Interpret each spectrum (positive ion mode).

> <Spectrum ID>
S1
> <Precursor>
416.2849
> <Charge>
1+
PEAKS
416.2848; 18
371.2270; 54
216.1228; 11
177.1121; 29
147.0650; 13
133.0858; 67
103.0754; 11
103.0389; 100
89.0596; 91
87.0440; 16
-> Ion C18H42NO9+, likely [M+NH4]+ of C18H38O9; structure open. Likely class: Organooxygen compounds. Estimated probability 0.76. Elutes at 2.8 min.
Annotated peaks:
87.0440 = C4H7O2+
89.0596 = C4H9O2+
103.0389 = C4H7O3+
103.0754 = C5H11O2+
133.0858 = C6H13O3+
147.0650 = C6H11O4+
177.1121 = C8H17O4+
216.1228 = C10H18NO4+
371.2270 = C16H35O9+
416.2848 = C18H42NO9+ (precursor)

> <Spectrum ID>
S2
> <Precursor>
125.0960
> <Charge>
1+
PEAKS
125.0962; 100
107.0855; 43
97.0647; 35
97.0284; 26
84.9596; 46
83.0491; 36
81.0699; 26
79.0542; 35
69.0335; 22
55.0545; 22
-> Ion formula C8H13O+; adduct and structure open. Estimated probability 1.00. Elutes at 2.8 min.
Annotated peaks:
55.0545 = C4H7+
69.0335 = C4H5O+
79.0542 = C6H7+
81.0699 = C6H9+
83.0491 = C5H7O+
97.0647 = C6H9O+
107.0855 = C8H11+
125.0962 = C8H13O+ (precursor)

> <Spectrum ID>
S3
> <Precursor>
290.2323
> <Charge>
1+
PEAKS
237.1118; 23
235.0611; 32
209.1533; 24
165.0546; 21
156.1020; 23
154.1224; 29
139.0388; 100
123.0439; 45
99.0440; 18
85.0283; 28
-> Low-mass fragments fit 85.0283 C4H5O2+. No confident formula. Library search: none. Elutes at 2.8 min.

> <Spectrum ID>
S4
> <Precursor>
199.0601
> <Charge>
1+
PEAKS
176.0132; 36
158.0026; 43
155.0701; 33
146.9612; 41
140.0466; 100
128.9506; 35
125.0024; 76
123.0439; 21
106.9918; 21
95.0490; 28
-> Ion C9H11O5+, likely [M+H]+ of C9H10O5; structure open. Elutes at 2.8 min.

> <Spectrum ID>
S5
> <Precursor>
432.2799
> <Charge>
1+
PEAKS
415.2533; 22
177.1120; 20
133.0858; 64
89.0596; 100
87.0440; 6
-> [M+NH4]+ of C18H38O10, probably Nonaethylene glycol, OCCOCCOCCOCCOCCOCCOCCOCCOCCO. Likely class: Organooxygen compounds. Estimated probability 0.88. Elutes at 2.8 min.
Possible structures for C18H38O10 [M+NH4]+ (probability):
Nonaethylene glycol, OCCOCCOCCOCCOCCOCCOCCOCCOCCO, p=88%
something else, p=12%
Annotated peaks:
87.0440 = C4H7O2+
89.0596 = C4H9O2+ (*CCOCCO)
133.0858 = C6H13O3+ (*CCOCCOCCO)
177.1120 = C8H17O4+ (*CCOCCOCCOCCO)
415.2533 = C18H39O10+

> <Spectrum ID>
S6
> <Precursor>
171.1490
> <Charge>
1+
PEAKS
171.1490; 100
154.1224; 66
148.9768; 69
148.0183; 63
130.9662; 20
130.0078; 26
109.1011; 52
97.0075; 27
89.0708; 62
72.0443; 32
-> Ion C9H19N2O+, likely [M+H]+ of C9H18N2O; structure open. This scan alone may not settle the call. Estimated probability 0.81. Elutes at 2.8 min.
Possible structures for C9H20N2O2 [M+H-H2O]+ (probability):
7,8-diaminononanoic acid, CC(N)C(N)CCCCCC(=O)O, p=15%
something else, p=85%
Annotated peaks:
72.0443 = C3H6NO+
89.0708 = C3H9N2O+
109.1011 = C8H13+
154.1224 = C9H16NO+
171.1490 = C9H19N2O+ (precursor)

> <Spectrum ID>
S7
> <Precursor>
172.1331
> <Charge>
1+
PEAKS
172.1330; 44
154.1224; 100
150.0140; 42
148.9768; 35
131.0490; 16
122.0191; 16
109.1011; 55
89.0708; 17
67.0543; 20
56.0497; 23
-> Ion C9H18NO2+, likely [M+H]+ of C9H17NO2; structure open. Estimated probability 0.78. Elutes at 2.8 min.
Annotated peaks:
56.0497 = C3H6N+
67.0543 = C5H7+
109.1011 = C8H13+
154.1224 = C9H16NO+
172.1330 = C9H18NO2+ (precursor)

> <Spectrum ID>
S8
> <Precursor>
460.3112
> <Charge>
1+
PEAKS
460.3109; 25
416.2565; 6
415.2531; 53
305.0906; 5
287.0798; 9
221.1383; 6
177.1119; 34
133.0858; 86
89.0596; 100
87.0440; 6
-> Tentatively PEG-10EO, CCOCCOCCOCCOCCOCCOCCOCCOCCOCCO (C20H42O10, [M+NH4]+). Likely class: Organooxygen compounds. Estimated probability 0.55. Elutes at 2.8 min.
Possible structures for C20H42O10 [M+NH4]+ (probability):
PEG-10EO, CCOCCOCCOCCOCCOCCOCCOCCOCCOCCO, p=55%
something else, p=45%
Annotated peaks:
87.0440 = C4H7O2+
89.0596 = C4H9O2+
133.0858 = C6H13O3+
177.1119 = C8H17O4+
221.1383 = C10H21O5+
415.2531 = C18H39O10+
460.3109 = C20H46NO10+ (precursor)

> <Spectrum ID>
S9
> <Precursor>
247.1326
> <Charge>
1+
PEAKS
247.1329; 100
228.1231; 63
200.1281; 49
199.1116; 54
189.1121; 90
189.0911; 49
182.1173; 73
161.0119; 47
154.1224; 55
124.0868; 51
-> Ion formula probably C15H19O3+. Elutes at 2.8 min.

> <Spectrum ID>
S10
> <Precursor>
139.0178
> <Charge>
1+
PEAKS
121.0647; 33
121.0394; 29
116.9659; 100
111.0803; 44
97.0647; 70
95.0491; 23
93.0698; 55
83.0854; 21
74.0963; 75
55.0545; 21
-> Low-mass fragments fit 55.0545 C4H7+. No confident formula. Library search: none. Elutes at 2.8 min.

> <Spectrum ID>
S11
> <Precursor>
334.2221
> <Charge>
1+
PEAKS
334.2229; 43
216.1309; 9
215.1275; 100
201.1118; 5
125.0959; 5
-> Ion formula probably C16H32NO6+. This scan alone may not settle the call. Estimated probability 0.81. Elutes at 2.8 min.
Annotated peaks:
125.0959 = C8H13O+
201.1118 = C10H17O4+
215.1275 = C11H19O4+
334.2229 = C16H32NO6+ (precursor)

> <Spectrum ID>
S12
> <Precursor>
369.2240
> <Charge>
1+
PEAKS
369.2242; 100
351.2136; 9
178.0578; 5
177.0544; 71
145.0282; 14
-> Ion formula C18H34NaO6+; adduct and structure open. This scan alone may not settle the call. Elutes at 2.8 min.

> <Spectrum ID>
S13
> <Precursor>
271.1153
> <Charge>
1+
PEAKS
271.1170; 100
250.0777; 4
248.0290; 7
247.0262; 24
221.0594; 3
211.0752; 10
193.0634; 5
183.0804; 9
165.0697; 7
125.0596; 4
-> No confident formula. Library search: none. Elutes at 2.9 min.

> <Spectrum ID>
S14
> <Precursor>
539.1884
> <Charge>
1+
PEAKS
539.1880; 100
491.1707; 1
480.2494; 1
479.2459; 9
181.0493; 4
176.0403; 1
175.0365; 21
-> Ion C27H32NaO10+, likely [M+Na]+ of C27H32O10; structure open. Estimated probability 0.74. Elutes at 2.9 min.
Possible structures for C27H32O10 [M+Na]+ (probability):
COc1cc(C(O)C(CO)Oc2ccc(C(O)C(CO)c3ccc(O)c(OC)c3)cc2OC)ccc1O, p=24%
something else, p=76%
Annotated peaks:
175.0365 = C8H8NaO3+
181.0493 = C9H9O4+
539.1880 = C27H32NaO10+ (precursor)

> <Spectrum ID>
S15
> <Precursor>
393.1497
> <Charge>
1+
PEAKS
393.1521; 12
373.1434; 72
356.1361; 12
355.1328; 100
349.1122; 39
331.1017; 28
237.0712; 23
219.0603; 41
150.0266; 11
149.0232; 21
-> Neutral losses: HF to 373.1434. No confident formula. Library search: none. Elutes at 2.9 min.

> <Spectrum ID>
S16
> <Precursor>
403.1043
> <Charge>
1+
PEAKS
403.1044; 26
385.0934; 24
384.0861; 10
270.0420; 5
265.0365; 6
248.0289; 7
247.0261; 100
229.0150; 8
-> Likely iron adduct ion: FeC16H27O8+. Estimated probability 0.64. Elutes at 2.9 min.

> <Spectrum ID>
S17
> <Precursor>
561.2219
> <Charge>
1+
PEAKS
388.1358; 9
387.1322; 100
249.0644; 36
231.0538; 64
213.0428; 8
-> Formula candidates: C23H37N4O10S+ (score 0.09, explains 100%). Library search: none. Elutes at 2.9 min.

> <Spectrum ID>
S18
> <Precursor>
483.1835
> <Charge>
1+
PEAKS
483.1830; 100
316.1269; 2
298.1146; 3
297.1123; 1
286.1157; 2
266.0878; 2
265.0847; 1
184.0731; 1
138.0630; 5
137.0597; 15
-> Ion C21H32NaO11+, likely [M+Na]+ of C21H32O11; structure open. This scan alone may not settle the call. Estimated probability 0.88. Elutes at 2.9 min.
Annotated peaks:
137.0597 = C8H9O2+
184.0731 = C9H12O4+•
265.0847 = C17H13O3+
297.1123 = C18H17O4+
316.1269 = C16H21NaO5+•
483.1830 = C21H32NaO11+ (precursor)

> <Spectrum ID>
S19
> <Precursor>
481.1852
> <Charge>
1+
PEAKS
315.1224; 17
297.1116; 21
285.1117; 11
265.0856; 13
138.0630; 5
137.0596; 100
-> Ion formula probably C27H29O8+. Estimated probability 0.86. Elutes at 2.9 min.
Annotated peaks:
137.0596 = C8H9O2+
265.0856 = C17H13O3+
285.1117 = C17H17O4+
297.1116 = C18H17O4+
315.1224 = C18H19O5+

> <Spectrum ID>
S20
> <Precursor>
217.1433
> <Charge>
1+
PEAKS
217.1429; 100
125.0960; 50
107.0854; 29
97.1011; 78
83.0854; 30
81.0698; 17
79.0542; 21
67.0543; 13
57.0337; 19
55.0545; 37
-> Tentatively the lipid MG 8:0;O (C11H22O5, [M+H-H2O]+). Estimated probability 0.78. Elutes at 2.9 min.
Annotated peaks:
55.0545 = C4H7+
57.0337 = C3H5O+
67.0543 = C5H7+
79.0542 = C6H7+
81.0698 = C6H9+
83.0854 = C6H11+
97.1011 = C7H13+
107.0854 = C8H11+
125.0960 = C8H13O+
217.1429 = C11H21O4+ (precursor)

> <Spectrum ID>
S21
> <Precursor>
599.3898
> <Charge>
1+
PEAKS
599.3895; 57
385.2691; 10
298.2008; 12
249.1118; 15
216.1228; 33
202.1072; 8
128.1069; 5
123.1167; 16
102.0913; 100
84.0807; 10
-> Formula candidates: C31H55N2O9+ (score 0.66, explains 96%). Assuming C31H55N2O9+: fragment formulas: 385.2691 C20H37N2O5+, 298.2008 C16H28NO4+, 249.1118 C14H17O4+, 216.1228 C10H18NO4+, 202.1072 C9H16NO4+, 128.1069 C7H14NO+, 123.1167 C9H15+, 102.0913 C5H12NO+, 84.0807 C5H10N+. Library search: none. Elutes at 2.9 min.

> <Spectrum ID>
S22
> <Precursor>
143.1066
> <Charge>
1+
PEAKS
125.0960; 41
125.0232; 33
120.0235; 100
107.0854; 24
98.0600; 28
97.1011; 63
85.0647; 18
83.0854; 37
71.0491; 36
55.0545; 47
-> Ion formula C8H15O2+; adduct and structure open. May be an in-source fragment. Estimated probability 1.00. Elutes at 2.9 min.
Annotated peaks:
55.0545 = C4H7+
71.0491 = C4H7O+
83.0854 = C6H11+
85.0647 = C5H9O+
97.1011 = C7H13+
107.0854 = C8H11+
125.0960 = C8H13O+

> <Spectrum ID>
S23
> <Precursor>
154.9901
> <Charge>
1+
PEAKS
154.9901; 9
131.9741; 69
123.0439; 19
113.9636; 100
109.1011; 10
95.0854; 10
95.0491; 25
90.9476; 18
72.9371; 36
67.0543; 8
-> Likely iron adduct ion: FeC4H7N2O+. Estimated probability 0.89. Elutes at 2.9 min.

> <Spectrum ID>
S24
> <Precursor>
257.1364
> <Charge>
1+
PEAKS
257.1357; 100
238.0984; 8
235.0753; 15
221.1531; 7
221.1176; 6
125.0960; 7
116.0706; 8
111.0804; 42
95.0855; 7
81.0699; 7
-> Tentatively the lipid MG 8:0;O (C11H22O5, [M+Na]+). This ion alone may not settle the call. Estimated probability 0.52. Elutes at 3.0 min.
Annotated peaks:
81.0699 = C6H9+
95.0855 = C7H11+
111.0804 = C7H11O+
125.0960 = C8H13O+
257.1357 = C11H22NaO5+ (precursor)

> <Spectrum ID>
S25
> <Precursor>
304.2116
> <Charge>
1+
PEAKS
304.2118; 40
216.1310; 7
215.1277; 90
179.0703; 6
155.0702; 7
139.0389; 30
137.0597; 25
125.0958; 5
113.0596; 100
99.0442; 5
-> Ion formula probably C15H30NO5+. This scan alone may not settle the call. Estimated probability 0.73. Elutes at 3.0 min.
Possible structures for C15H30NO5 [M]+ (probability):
C[N+](C)(CCO)CCOC(=O)CCCCCCCC(=O)O (in silico), p=11%
something else, p=89%
Annotated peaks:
99.0442 = C5H7O2+
113.0596 = C6H9O2+
125.0958 = C8H13O+
137.0597 = C8H9O2+
139.0389 = C7H7O3+
155.0702 = C8H11O3+
215.1277 = C11H19O4+
304.2118 = C15H30NO5+ (precursor)

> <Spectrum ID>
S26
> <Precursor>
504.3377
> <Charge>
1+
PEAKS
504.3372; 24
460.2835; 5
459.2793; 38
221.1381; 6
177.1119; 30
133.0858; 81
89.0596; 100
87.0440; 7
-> Tentatively CCOCCOCCOCCOCCOCCOCCOCCOCCOCCOCCO (C22H46O11, [M+NH4]+). Likely class: Organooxygen compounds. Estimated probability 0.64. Elutes at 3.0 min.
Possible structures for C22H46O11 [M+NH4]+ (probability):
CCOCCOCCOCCOCCOCCOCCOCCOCCOCCOCCO, p=64%
OCCOCCOCCOCCOCCCCOCCOCCOCCOCCOCCO, p=3%
something else, p=33%
Annotated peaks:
87.0440 = C4H7O2+
89.0596 = C4H9O2+
133.0858 = C6H13O3+
177.1119 = C8H17O4+
221.1381 = C10H21O5+
459.2793 = C20H43O11+
504.3372 = C22H50NO11+ (precursor)

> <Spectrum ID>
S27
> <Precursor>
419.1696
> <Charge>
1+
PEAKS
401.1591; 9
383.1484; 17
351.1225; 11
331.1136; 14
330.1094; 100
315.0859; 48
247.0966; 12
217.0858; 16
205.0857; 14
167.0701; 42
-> Likely syringaresinol, COc1cc(C2OCC3C(c4cc(OC)c(O)c(OC)c4)OCC23)cc(OC)c1O or a close isomer (C22H26O8, [M+H]+). Estimated probability 0.80. Elutes at 3.0 min.
Possible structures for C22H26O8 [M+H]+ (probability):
syringaresinol, COc1cc(C2OCC3C(c4cc(OC)c(O)c(OC)c4)OCC23)cc(OC)c1O, p=43%
something else, p=57%
Annotated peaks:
167.0701 = C9H11O3+
205.0857 = C12H13O3+
217.0858 = C13H13O3+
247.0966 = C14H15O4+
315.0859 = C17H15O6+
330.1094 = C18H18O6+•
351.1225 = C21H19O5+
383.1484 = C22H23O6+
401.1591 = C22H25O7+

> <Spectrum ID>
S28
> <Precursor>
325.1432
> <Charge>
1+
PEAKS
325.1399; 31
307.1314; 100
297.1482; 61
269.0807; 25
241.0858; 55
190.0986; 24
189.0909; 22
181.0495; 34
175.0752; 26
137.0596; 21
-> Ion C20H21O4+, likely [M+H]+ of C20H20O4; structure open. Estimated probability 0.87. Elutes at 3.0 min.
Annotated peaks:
137.0596 = C8H9O2+
175.0752 = C11H11O2+
181.0495 = C9H9O4+
189.0909 = C12H13O2+
190.0986 = C12H14O2+•
241.0858 = C15H13O3+
269.0807 = C16H13O4+
297.1482 = C19H21O3+
325.1399 = C20H21O4+ (precursor)

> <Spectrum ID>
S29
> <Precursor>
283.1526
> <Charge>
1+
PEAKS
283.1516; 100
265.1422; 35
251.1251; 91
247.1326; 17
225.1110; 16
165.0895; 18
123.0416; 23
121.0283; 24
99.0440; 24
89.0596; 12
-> Neutral losses: H2O to 265.1422, 2 H2O to 247.1326. Low-mass fragments fit 99.0440 C5H7O2+, 89.0596 C4H9O2+. No confident formula. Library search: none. Elutes at 3.1 min.

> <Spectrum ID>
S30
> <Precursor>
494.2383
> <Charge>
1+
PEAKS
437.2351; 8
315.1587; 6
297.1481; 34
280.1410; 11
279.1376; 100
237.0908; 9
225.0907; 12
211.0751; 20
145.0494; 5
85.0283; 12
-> Ion C25H36NO9+, likely [M+NH4]+ of C25H32O9; structure open. Some main peaks are unassigned, so the spectrum may be mixed. Elutes at 3.1 min.

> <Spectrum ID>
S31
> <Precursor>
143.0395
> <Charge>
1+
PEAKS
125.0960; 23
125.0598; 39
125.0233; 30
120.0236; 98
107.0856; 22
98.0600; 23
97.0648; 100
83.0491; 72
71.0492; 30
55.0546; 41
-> Low-mass fragments fit 98.0600 C5H8NO+, 97.0648 C6H9O+, 83.0491 C5H7O+, 71.0492 C4H7O+. No confident formula. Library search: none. Elutes at 3.1 min.

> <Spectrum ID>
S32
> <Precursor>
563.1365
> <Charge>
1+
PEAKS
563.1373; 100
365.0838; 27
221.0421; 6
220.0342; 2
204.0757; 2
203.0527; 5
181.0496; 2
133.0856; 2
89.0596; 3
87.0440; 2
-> [M+Na]+ of C24H28O14; a weak lead is COc1cc(C(=O)OCC2OC(Oc3c(OC)cc(C(=O)O)cc3OC)C(O)C(O)C2O)cc(OC)c1O or something close to it. Likely class: Tannins. Estimated probability 0.52. Elutes at 3.1 min.
Possible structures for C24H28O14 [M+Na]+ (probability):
COc1cc(C(=O)OCC2OC(Oc3c(OC)cc(C(=O)O)cc3OC)C(O)C(O)C2O)cc(OC)c1O, p=52%
COc1cc(C(=O)OCC2OC(OC(=O)c3cc(OC)c(O)c(OC)c3)C(O)C(O)C2O)cc(OC)c1O, p=12%
something else, p=36%
Annotated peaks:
87.0440 = C4H7O2+
89.0596 = C4H9O2+
133.0856 = C6H13O3+
181.0496 = C9H9O4+
203.0527 = C6H12NaO6+
221.0421 = C9H10NaO5+
365.0838 = C15H18NaO9+
563.1373 = C24H28NaO14+ (precursor)

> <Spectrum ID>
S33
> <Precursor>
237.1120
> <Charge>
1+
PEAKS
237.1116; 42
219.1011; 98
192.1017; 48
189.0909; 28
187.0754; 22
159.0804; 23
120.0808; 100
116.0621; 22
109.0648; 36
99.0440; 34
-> Neutral losses: H2O to 219.1011. Low-mass fragments fit 120.0808 C8H10N+, 109.0648 C7H9O+, 99.0440 C5H7O2+. Commonly read as 120.0808 (phenylalanine immonium), though other structures fit. No confident formula. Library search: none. Elutes at 3.1 min.

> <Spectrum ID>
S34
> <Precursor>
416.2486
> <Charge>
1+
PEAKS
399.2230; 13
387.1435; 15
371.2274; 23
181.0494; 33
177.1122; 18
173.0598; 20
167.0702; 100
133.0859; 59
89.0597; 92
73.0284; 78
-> Ion C17H38NO10+, likely [M+NH4]+ of C17H34O10; structure open. Estimated probability 0.75. Elutes at 3.1 min.
Possible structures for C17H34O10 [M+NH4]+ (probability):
O=C(O)CCOCCOCCOCCOCCOCCOCCOCCO, p=17%
O=COCCOCCOCCOCCOCCOCCOCCOCCO (in silico), p=8%
something else, p=75%
Annotated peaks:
73.0284 = C3H5O2+
89.0597 = C4H9O2+
133.0859 = C6H13O3+
167.0702 = C9H11O3+
173.0598 = C11H9O2+
177.1122 = C8H17O4+
181.0494 = C9H9O4+
371.2274 = C16H35O9+
399.2230 = C17H35O10+

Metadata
Source given for the study: built environment
Mass spectrometer: Q Exactive
Extract: 50% ethanol
Method: C18 positive ESI Q Exactive Plus
Surface location: elevator_floorButton
Material: plastic surface swab
Setting: research building
Study: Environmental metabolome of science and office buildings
Keywords: built environment
